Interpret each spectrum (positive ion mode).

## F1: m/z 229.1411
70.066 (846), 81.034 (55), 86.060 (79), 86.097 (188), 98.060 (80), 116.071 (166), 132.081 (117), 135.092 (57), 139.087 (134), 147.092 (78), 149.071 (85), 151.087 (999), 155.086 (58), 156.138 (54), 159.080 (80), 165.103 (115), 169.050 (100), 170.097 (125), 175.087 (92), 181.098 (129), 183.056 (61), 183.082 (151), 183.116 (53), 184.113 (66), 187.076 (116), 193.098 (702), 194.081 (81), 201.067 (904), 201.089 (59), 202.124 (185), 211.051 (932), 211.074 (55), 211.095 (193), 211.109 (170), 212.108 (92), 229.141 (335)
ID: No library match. No formula scored well. By mass alone: 147.092 C9H11N2+, 135.092 C8H11N2+, 132.081 C9H10N+, 86.097 C5H12N+. Retention time: 583 s.

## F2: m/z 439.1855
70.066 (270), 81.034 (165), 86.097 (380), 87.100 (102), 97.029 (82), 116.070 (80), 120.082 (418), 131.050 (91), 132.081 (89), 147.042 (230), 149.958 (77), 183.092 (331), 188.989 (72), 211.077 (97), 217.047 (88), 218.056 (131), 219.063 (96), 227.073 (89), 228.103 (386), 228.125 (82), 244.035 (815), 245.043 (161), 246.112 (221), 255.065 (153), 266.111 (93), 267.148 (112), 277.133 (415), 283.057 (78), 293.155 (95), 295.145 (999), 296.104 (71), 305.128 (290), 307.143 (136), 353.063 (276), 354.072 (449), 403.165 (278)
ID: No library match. No formula scored well. By mass alone: 132.081 C9H10N+, 120.082 C8H10N+, 97.029 C5H5O2+, 86.097 C5H12N+, 81.034 C5H5O+, 70.066 C4H8N+. Retention time: 583 s.

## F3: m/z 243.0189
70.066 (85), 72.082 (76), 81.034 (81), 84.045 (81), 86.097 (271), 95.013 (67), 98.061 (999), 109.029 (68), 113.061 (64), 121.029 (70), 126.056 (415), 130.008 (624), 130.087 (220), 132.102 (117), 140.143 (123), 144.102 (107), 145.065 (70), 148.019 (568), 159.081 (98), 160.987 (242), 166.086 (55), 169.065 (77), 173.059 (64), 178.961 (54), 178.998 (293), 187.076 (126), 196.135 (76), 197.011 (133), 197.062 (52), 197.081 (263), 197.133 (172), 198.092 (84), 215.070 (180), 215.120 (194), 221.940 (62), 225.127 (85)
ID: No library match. No formula scored well. By mass alone: 126.056 C6H8NO2+, 109.029 C6H5O2+, 95.013 C5H3O2+, 84.045 C4H6NO+, 81.034 C5H5O+. Retention time: 582 s.

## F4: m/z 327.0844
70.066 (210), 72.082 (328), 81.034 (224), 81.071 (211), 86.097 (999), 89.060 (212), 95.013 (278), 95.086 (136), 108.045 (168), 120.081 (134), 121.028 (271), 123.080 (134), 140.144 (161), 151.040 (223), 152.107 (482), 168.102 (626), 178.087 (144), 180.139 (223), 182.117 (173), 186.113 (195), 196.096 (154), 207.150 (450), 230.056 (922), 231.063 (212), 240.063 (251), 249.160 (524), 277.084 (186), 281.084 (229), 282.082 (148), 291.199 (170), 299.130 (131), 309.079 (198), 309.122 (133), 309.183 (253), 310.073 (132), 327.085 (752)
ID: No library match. No formula scored well. By mass alone: 152.107 C9H14NO+, 120.081 C8H10N+, 108.045 C6H6NO+, 95.086 C7H11+, 95.013 C5H3O2+, 89.060 C4H9O2+, 86.097 C5H12N+, 81.071 C6H9+, 81.034 C5H5O+, 72.082 C4H10N+, 70.066 C4H8N+. Retention time: 581 s.

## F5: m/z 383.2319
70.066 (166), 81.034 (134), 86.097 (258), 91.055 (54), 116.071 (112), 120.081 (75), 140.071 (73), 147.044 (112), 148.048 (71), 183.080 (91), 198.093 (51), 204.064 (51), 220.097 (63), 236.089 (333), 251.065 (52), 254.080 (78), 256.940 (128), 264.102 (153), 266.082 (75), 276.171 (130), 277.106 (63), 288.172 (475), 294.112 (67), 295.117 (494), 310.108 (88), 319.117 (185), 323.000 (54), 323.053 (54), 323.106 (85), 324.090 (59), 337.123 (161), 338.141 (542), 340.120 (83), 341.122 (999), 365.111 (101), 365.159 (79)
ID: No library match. No formula scored well. By mass alone: 140.071 C7H10NO2+, 120.081 C8H10N+, 116.071 C5H10NO2+, 91.055 C7H7+, 86.097 C5H12N+, 81.034 C5H5O+, 70.066 C4H8N+. Retention time: 581 s.

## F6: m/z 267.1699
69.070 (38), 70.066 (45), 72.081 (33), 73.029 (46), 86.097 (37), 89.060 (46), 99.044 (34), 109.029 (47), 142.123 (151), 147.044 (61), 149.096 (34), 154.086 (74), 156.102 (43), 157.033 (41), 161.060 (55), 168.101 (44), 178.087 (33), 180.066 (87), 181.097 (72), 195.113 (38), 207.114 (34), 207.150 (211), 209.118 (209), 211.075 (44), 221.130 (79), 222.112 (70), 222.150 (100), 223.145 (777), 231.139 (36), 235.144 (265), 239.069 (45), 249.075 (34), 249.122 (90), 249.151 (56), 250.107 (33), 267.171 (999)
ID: Ion formula probably C14H23N2O3+. This scan alone may not settle the call. Confidence 0.66. Retention time: 582 s.
Peaks:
69.070: C5H9+
70.066: C4H8N+
72.081: C4H10N+
73.029: C3H5O2+
86.097: C5H12N+
99.044: C5H7O2+
109.029: C6H5O2+
142.123: C8H16NO+
149.096: C10H13O+
154.086: C8H12NO2+
156.102: C8H14NO2+
178.087: C10H12NO2+ (loss of C4H11NO)
180.066: C9H10NO3+ (loss of C5H13N)
181.097: C9H13N2O2+ (loss of C5H10O)
195.113: C10H15N2O2+ (loss of C4H8O)
207.114: C11H15N2O2+ (loss of C3H8O)
207.150: C12H19N2O+ (loss of C2H4O2)
209.118: C12H17O3+ (loss of C2H6N2)
221.130: C12H17N2O2+ (loss of C2H6O)
222.150: C13H20NO2+ (loss of CH3NO)
223.145: C12H19N2O2+ (loss of C2H4O)
235.144: C13H19N2O2+ (loss of CH4O)
267.171: C14H23N2O3+ (precursor)

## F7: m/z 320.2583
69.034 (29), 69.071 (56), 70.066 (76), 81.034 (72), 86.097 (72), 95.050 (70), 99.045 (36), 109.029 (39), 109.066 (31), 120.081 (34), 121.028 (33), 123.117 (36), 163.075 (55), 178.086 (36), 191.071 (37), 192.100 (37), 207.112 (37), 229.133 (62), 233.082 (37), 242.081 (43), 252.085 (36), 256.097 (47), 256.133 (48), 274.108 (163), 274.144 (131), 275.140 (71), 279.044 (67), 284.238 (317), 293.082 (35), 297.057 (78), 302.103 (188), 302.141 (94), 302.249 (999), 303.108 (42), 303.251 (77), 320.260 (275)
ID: Ion C20H34NO2+, likely [M+H]+ of C20H33NO2; structure open. Confidence 0.88. Retention time: 582 s.
Peaks:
69.071: C5H9+
70.066: C4H8N+
81.034: C5H5O+
86.097: C5H12N+
95.050: C6H7O+
163.075: C10H11O2+
284.238: C20H30N+ (loss of 2 H2O)
302.249: C20H32NO+ (loss of H2O)
320.260: C20H34NO2+ (precursor)

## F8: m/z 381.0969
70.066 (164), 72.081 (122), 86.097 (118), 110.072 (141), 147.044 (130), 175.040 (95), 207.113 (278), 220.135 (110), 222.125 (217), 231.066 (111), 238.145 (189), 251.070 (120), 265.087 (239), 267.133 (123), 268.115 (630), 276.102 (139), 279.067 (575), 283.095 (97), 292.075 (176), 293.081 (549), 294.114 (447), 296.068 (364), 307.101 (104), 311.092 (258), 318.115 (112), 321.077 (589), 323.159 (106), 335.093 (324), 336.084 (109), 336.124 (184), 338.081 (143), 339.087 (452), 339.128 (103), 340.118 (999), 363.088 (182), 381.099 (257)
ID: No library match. No formula scored well. Mass differences fit H2O to 363.088, C2H2O to 339.087, CH2O2 to 335.093, C2H4O2 to 321.077. By mass alone: 110.072 C5H8N3+, 86.097 C5H12N+, 72.081 C4H10N+, 70.066 C4H8N+. Retention time: 582 s.

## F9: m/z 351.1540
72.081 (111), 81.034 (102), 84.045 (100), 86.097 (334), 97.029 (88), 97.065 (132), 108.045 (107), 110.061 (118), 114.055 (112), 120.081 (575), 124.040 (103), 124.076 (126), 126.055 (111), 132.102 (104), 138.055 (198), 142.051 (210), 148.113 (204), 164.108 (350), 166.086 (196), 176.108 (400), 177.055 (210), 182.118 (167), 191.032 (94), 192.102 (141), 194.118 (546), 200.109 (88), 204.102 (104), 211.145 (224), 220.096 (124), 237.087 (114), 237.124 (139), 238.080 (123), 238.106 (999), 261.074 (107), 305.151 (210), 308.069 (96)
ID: Ion formula probably C17H23N2O6+. This scan alone may not settle the call. Confidence 0.64. Retention time: 582 s.
Peaks:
72.081: C4H10N+
81.034: C5H5O+
84.045: C4H6NO+
86.097: C5H12N+
97.029: C5H5O2+
97.065: C6H9O+
108.045: C6H6NO+
110.061: C6H8NO+
114.055: C5H8NO2+
120.081: C8H10N+
124.040: C6H6NO2+
124.076: C7H10NO+
126.055: C6H8NO2+
132.102: C6H14NO2+
138.055: C7H8NO2+
142.051: C6H8NO3+
148.113: C10H14N+
164.108: C10H14NO+
166.086: C9H12NO2+
176.108: C11H14NO+
177.055: C10H9O3+
182.118: C10H16NO2+
192.102: C11H14NO2+
194.118: C11H16NO2+
200.109: C13H14NO+
204.102: C12H14NO2+
211.145: C11H19N2O2+
237.087: C11H13N2O4+
237.124: C12H17N2O3+
305.151: C16H21N2O4+ (loss of CH2O2)

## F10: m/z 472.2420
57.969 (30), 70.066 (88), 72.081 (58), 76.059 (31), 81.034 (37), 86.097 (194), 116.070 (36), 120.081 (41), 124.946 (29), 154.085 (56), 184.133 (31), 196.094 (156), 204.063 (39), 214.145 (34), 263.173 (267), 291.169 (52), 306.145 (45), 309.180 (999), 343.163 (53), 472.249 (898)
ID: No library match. No formula scored well. By mass alone: 86.097 C5H12N+, 72.081 C4H10N+, 70.066 C4H8N+. Retention time: 582 s.

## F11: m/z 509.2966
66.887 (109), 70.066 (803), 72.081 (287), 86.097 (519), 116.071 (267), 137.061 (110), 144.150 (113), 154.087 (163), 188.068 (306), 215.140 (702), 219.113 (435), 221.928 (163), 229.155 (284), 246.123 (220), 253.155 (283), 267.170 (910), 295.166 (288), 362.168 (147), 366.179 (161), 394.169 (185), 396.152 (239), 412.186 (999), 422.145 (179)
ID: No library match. No formula scored well. By mass alone: 154.087 C8H12NO2+, 144.150 C7H18N3+, 116.071 C5H10NO2+, 86.097 C5H12N+, 72.081 C4H10N+, 70.066 C4H8N+. Retention time: 582 s.

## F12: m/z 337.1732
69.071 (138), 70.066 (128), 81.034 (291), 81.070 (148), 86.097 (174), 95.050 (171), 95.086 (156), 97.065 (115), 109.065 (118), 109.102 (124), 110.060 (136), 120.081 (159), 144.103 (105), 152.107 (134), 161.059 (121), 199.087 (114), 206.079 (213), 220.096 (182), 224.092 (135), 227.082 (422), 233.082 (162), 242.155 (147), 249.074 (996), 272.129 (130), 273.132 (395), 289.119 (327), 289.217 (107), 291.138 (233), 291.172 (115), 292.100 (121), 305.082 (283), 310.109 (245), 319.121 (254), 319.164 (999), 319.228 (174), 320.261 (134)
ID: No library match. No formula scored well. Mass differences fit H2O to 319.164. By mass alone: 144.103 C7H14NO2+, 120.081 C8H10N+, 110.060 C6H8NO+, 109.102 C8H13+, 109.065 C7H9O+, 97.065 C6H9O+, 95.086 C7H11+, 95.050 C6H7O+, 86.097 C5H12N+, 81.070 C6H9+, 81.034 C5H5O+, 70.066 C4H8N+. Retention time: 582 s.

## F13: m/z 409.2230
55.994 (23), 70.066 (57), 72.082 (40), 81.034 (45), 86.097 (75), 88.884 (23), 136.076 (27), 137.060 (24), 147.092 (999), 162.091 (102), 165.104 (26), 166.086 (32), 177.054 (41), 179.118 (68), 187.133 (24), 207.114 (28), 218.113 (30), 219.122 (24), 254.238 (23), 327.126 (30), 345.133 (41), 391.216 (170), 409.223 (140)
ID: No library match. Tentative formulas, best first: C23H29N4O3+, score 0.85. Top candidate: [M+H]+ of C23H28N4O3. If C23H29N4O3+: fragments: 391.216 C23H27N4O2+, 179.118 C10H15N2O+, 147.092 C9H11N2+, 86.097 C5H12N+, 81.034 C5H5O+, 72.082 C4H10N+, 70.066 C4H8N+. Retention time: 582 s.

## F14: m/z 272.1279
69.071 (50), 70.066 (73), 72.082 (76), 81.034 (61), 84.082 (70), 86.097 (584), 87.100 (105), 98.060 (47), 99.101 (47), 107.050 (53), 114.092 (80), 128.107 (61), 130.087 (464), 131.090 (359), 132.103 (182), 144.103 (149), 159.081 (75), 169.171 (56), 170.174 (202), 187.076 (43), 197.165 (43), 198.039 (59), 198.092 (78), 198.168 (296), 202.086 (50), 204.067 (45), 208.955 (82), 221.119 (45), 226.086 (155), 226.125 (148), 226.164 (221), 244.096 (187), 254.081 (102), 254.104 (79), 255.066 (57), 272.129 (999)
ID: Composition C16H18NO3+; not identified further. This ion alone may not settle the call. Retention time: 582 s.

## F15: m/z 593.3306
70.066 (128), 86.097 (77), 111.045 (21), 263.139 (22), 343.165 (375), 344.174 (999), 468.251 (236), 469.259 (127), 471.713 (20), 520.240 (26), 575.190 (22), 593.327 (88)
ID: Ion C33H45N4O6+, likely [M+H]+ of C33H44N4O6; structure open. Likely class: Tetrapyrroles and derivatives. Confidence 0.73. Retention time: 582 s.
Peaks:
70.066: C4H8N+
86.097: C5H12N+
343.165: C19H23N2O4+
344.174: C19H24N2O4+•
468.251: C26H34N3O5+
Structure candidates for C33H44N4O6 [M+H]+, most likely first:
CCC1=C(C)C(Cc2[nH]c(C=C3N=C(CC4NC(=O)C(C)C4CC)C(C)=C3CCC(=O)O)c(CCC(=O)O)c2C)NC1=O (in silico) 16%
none of these 84%

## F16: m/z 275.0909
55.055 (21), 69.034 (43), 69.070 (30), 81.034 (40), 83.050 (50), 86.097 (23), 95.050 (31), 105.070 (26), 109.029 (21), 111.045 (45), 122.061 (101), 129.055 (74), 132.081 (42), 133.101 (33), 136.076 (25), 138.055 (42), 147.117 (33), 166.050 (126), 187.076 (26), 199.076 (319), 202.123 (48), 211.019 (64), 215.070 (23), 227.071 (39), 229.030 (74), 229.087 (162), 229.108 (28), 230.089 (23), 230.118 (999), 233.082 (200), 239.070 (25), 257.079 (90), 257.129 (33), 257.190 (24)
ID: Ion formula probably C15H15O5+. Much of the strong signal is not assigned to this ion. Retention time: 582 s.

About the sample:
Source given for the study: cereal vinegar sediment (food)
Acquired on: Q Exactive HF-X
Sample metadata: method: positive mode, HSS T3, Q Exactive HF-X; extract: 80% methanol; material: cereal vinegar sediment
Dataset: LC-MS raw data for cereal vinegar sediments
Tags: cereal vinegar sediment, LC-MS
